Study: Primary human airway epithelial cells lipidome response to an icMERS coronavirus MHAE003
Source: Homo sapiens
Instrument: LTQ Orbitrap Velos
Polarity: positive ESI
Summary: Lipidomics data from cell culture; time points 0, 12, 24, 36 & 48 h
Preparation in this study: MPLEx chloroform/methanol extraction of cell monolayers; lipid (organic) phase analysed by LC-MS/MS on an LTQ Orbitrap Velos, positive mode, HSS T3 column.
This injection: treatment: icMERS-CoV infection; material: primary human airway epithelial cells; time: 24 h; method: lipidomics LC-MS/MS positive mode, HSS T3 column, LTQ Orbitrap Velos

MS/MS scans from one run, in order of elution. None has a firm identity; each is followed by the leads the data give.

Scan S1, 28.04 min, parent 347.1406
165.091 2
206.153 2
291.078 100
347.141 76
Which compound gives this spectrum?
Ion formula probably C19H24O4P+. Possibly formed in the source.
Peak formulas, by exact mass: 347.141: precursor | 291.078: C15H16O4P+ loss of C4H8

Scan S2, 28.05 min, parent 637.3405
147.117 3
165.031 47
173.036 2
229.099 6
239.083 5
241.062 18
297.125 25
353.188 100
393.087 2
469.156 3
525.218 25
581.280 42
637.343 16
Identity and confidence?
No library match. Candidate ion formulas, none certain: C34H55O7P2+ (97% of fragment height). Mass differences fit C4H8 to 581.280.

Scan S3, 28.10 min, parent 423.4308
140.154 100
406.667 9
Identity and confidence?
Ion formula probably C27H55N2O+. This scan alone may not settle the call. Much of the strong signal is not assigned to this ion.

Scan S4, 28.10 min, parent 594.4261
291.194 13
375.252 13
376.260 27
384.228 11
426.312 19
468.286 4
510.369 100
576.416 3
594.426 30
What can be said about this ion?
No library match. Candidate ion formulas, none certain: C34H61NO5P+ (97% of fragment height).

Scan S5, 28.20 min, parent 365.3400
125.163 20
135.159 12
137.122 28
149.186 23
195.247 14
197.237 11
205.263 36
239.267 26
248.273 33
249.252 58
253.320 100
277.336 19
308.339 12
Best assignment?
Ion formula C24H45O2+; adduct and structure open. This scan alone may not settle the call. Much of the strong signal is not assigned to this ion.

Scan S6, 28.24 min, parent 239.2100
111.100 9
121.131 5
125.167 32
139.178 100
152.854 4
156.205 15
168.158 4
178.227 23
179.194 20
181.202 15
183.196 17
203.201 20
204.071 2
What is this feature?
Ion formula C14H27N2O+; adduct and structure open. This scan alone may not settle the call. Much of the strong signal is not assigned to this ion.

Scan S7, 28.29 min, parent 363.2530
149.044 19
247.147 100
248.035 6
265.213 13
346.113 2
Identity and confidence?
C22H35O4+; most likely C22H34O4 as [M+H]+. No structure assigned. Class: Benzene and substituted derivatives. This scan alone may not settle the call.
Peak formulas, by exact mass: 247.147: C19H19+

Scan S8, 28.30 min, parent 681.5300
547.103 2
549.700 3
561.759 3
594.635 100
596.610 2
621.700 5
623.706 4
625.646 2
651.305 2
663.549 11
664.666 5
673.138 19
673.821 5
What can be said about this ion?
Reads as inorganic or metal-containing ion.

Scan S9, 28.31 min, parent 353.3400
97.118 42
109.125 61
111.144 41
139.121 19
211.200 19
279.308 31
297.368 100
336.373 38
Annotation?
Ion formula C23H45O2+; adduct and structure open. This scan alone may not settle the call. Much of the strong signal is not assigned to this ion.

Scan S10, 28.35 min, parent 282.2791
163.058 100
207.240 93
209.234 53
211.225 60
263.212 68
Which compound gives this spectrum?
Ion formula C18H36NO+; adduct and structure open. Much of the strong signal is not assigned to this ion.

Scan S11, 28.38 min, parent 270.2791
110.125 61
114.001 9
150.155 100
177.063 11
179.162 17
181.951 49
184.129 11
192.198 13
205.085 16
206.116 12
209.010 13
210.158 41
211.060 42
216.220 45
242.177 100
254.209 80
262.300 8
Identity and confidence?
Ion formula probably C17H36NO+. This scan alone may not settle the call. Much of the strong signal is not assigned to this ion.

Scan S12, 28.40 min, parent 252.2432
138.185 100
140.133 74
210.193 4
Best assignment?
Ion formula C15H30N3+; adduct and structure open. This scan alone may not settle the call. Much of the strong signal is not assigned to this ion.

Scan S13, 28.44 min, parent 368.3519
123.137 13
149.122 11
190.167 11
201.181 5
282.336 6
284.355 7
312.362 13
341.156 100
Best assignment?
Ion formula probably C23H46NO2+. Much of the strong signal is not assigned to this ion.

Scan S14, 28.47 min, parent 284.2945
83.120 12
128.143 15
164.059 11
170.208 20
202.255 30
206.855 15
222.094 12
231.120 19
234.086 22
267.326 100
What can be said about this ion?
C18H38NO+; most likely C18H37NO as [M+H]+. No structure assigned. Much of the strong signal is not assigned to this ion.

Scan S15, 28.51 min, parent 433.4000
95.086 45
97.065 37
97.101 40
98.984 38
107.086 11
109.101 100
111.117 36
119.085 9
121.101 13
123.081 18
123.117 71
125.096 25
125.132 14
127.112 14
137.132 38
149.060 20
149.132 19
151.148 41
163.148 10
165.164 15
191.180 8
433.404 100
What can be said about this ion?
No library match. No confident formula. Fragments with one fitting formula: 165.164 C12H21+, 163.148 C12H19+, 151.148 C11H19+, 149.132 C11H17+, 137.132 C10H17+, 125.132 C9H17+, 123.117 C9H15+, 121.101 C9H13+, 119.085 C9H11+, 111.117 C8H15+, 109.101 C8H13+, 107.086 C8H11+, 97.101 C7H13+, 95.086 C7H11+.
